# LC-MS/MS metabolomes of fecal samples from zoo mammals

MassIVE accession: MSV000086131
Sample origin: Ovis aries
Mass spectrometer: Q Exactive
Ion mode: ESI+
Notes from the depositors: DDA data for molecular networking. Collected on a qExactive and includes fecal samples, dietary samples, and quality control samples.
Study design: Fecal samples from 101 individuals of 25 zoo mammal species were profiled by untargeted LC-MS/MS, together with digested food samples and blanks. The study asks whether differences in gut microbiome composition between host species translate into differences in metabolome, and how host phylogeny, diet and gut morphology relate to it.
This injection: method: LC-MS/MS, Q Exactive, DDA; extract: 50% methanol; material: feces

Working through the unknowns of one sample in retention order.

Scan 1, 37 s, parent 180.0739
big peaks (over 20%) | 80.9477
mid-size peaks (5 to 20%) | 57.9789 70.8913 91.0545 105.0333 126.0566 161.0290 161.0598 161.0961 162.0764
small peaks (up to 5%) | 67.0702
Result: Ion formula probably C6H11N3NaO2+. This ion alone may not settle the call. Some main peaks are unassigned, so the spectrum may be mixed.

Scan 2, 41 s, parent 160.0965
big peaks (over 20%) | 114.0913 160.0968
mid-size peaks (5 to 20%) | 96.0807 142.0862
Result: Ion C7H14NO3+, likely [M+H]+ of C7H13NO3; structure open. Class: Carboxylic acids and derivatives.
Peaks:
- 96.0807: C6H10N+ loss of CH2O2 + H2O
- 114.0913: C6H12NO+ loss of CH2O2
- 142.0862: C7H12NO2+ loss of H2O
- 160.0968: precursor
Chance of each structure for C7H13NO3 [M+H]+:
- 14% 2-(ethylamino)-5-oxopentanoic acid, CCNC(CCC=O)C(=O)O
- 86% other

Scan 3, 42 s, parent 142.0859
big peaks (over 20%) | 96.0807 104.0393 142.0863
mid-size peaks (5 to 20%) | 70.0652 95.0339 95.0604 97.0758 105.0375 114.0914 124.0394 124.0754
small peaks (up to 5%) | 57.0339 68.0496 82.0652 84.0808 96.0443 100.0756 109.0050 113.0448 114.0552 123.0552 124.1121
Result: Ion formula probably C7H12NO2+.

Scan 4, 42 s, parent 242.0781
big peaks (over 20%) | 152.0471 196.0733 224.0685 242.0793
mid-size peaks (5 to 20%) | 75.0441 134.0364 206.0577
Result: Ion formula probably C9H17KNO4+. This ion alone may not settle the call.
Peaks:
- 75.0441: C3H7O2+ loss of C6H10KNO2
- 134.0364: C6H9KN+ loss of C3H8O4
- 152.0471: C6H11KNO+ loss of C3H6O3
- 196.0733: C8H15KNO2+ loss of CH2O2
- 206.0577: C9H13KNO2+ loss of 2 H2O
- 224.0685: C9H15KNO3+ loss of H2O
- 242.0793: precursor

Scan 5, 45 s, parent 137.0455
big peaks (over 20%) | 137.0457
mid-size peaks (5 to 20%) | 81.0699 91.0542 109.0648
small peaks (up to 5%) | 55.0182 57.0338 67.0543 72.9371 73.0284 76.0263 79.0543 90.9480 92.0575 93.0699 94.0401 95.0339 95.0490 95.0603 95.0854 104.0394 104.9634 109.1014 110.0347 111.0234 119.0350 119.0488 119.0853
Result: Ion formula C5H5N4O+; adduct and structure open.

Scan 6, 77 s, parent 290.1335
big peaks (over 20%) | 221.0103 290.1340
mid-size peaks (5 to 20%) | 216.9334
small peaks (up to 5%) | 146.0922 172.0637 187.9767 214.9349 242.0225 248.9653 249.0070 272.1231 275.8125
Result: Ion formula C11H20N3O6+; adduct and structure open. This scan alone may not settle the call.

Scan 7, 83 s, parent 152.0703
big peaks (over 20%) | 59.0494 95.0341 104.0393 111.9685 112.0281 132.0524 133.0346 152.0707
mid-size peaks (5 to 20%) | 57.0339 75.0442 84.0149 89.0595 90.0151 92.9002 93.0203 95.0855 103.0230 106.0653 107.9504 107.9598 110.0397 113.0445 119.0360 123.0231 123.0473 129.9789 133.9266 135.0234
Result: Ion formula probably C8H10NO2+.

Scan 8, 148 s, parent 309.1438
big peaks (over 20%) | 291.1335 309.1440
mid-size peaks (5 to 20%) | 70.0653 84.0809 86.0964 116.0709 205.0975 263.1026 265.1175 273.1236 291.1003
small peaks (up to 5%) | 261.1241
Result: Ion C15H21N2O5+, likely [M+H]+ of C15H20N2O5; structure open. This scan alone may not settle the call.
Peaks:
- 70.0653: C4H8N+
- 84.0809: C5H10N+
- 86.0964: C5H12N+
- 116.0709: C5H10NO2+ loss of C10H11NO3
- 205.0975: C11H13N2O2+ loss of C4H8O3
- 261.1241: C14H17N2O3+ loss of CH4O2
- 263.1026: C13H15N2O4+ loss of C2H6O
- 265.1175: C13H17N2O4+ loss of C2H4O
- 273.1236: C15H17N2O3+ loss of 2 H2O
- 291.1335: C15H19N2O4+ loss of H2O
- 309.1440: precursor

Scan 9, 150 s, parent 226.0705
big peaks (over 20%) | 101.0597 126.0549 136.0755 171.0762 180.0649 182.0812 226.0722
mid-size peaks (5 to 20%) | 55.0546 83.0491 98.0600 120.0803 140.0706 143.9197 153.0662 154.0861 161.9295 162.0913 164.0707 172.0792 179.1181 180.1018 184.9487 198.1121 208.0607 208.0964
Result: Ion formula probably C10H12NO5+.
Peaks:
- 55.0546: C4H7+ loss of C6H5NO5
- 83.0491: C5H7O+ loss of C5H5NO4
- 98.0600: C5H8NO+ loss of C5H4O4
- 101.0597: C5H9O2+ loss of C5H3NO3
- 120.0803: C8H10N+ loss of C2H2O5
- 126.0549: C6H8NO2+ loss of C4H4O3
- 136.0755: C8H10NO+ loss of C2H2O4
- 140.0706: C7H10NO2+ loss of C3H2O3
- 154.0861: C8H12NO2+ loss of C2O3
- 164.0707: C9H10NO2+ loss of CH2O3
- 180.0649: C9H10NO3+ loss of CH2O2
- 182.0812: C9H12NO3+ loss of CO2
- 208.0607: C10H10NO4+ loss of H2O
- 226.0722: precursor

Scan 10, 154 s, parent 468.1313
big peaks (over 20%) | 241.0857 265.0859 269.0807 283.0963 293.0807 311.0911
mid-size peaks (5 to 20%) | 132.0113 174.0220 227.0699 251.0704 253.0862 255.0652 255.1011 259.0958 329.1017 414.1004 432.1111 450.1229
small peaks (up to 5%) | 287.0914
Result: Precursor loses 2 H2O to 432.1111, 3 H2O to 414.1004. Formula candidates: C21H26NO9S+, score 0.46.

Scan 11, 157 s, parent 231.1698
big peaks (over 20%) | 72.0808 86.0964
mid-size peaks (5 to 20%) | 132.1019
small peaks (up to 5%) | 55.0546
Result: [M+H]+ of C11H22N2O3; a weak lead is ValylIsoleucine, CCC(C)C(NC(=O)C(N)C(C)C)C(=O)O or something close to it.
Peaks:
- 55.0546: C4H7+ loss of C7H16N2O3
- 72.0808: C4H10N+ loss of C7H13NO3
- 86.0964: C5H12N+ loss of C6H11NO3
- 132.1019: C6H14NO2+ loss of C5H9NO

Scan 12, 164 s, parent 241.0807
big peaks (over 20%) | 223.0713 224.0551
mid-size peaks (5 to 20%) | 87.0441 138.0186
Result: Ion C10H13N2O5+, likely [M+H]+ of C10H12N2O5; structure open.
Peaks:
- 87.0441: C4H7O2+ loss of C6H6N2O3
- 138.0186: C6H4NO3+ loss of C4H9NO2
- 223.0713: C10H11N2O4+ loss of H2O
- 224.0551: C10H10NO5+ loss of NH3

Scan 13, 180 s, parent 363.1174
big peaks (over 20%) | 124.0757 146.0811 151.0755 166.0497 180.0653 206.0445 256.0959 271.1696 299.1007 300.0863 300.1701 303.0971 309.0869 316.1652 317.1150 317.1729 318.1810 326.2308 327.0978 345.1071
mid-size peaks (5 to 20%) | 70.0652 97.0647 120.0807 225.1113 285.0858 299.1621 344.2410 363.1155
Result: Ion C17H19N2O7+, likely [M+H]+ of C17H18N2O7; structure open.
Peaks:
- 70.0652: C4H8N+
- 97.0647: C6H9O+
- 120.0807: C8H10N+
- 124.0757: C7H10NO+
- 146.0811: C6H12NO3+
- 151.0755: C9H11O2+
- 166.0497: C8H8NO3+ loss of C9H11NO4
- 180.0653: C9H10NO3+ loss of C8H9NO4
- 206.0445: C10H8NO4+ loss of C7H11NO3
- 256.0959: C15H14NO3+ loss of C2H5NO4
- 285.0858: C15H13N2O4+ loss of C2H6O3
- 299.1007: C13H17NO7+•
- 300.0863: C16H14NO5+ loss of CH5NO2
- 303.0971: C15H15N2O5+ loss of C2H4O2
- 309.0869: C17H13N2O4+ loss of 3 H2O
- 327.0978: C17H15N2O5+ loss of 2 H2O
- 345.1071: C17H17N2O6+ loss of H2O
- 363.1155: precursor

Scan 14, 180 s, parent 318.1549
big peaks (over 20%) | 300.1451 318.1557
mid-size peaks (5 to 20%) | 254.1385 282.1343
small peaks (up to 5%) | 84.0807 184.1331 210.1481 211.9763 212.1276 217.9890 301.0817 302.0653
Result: Ion formula probably C14H24NO7+. This scan alone may not settle the call.
Peaks:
- 84.0807: C5H10N+
- 184.1331: C10H18NO2+ loss of C4H6O5
- 210.1481: C12H20NO2+ loss of C2H4O5
- 212.1276: C11H18NO3+ loss of C3H6O4
- 254.1385: C13H20NO4+ loss of CH2O2 + H2O
- 282.1343: C14H20NO5+ loss of 2 H2O
- 300.1451: C14H22NO6+ loss of H2O
- 318.1557: precursor

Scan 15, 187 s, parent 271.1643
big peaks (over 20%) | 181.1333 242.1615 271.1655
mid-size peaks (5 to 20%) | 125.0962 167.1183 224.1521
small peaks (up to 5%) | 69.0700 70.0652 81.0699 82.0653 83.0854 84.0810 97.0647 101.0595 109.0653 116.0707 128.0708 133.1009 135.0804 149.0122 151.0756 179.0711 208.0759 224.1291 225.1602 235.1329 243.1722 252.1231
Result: Ion formula probably C13H23N2O4+.
Peaks:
- 69.0700: C5H9+
- 70.0652: C4H8N+
- 81.0699: C6H9+ loss of C7H14N2O4
- 82.0653: C5H8N+ loss of C8H15NO4
- 83.0854: C6H11+ loss of C7H12N2O4
- 84.0810: C5H10N+ loss of C8H13NO4
- 97.0647: C6H9O+ loss of C7H14N2O3
- 101.0595: C5H9O2+ loss of C8H14N2O2
- 109.0653: C7H9O+ loss of C6H14N2O3
- 116.0707: C5H10NO2+ loss of C8H13NO2
- 125.0962: C8H13O+ loss of C5H10N2O3
- 128.0708: C6H10NO2+ loss of C7H13NO2
- 133.1009: C10H13+ loss of C3H10N2O4
- 135.0804: C9H11O+ loss of C4H12N2O3
- 151.0756: C9H11O2+ loss of C4H12N2O2
- 167.1183: C9H15N2O+ loss of C4H8O3
- 179.0711: C10H11O3+ loss of C3H12N2O
- 181.1333: C10H17N2O+ loss of C3H6O3
- 224.1521: C12H20N2O2+•
- 225.1602: C12H21N2O2+ loss of CH2O2
- 271.1655: precursor
Chance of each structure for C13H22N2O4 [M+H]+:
- 15% CC12CN3CC(C)(CN(C1)C3C(O)C(O)CO)C2=O (in silico)
- 85% other
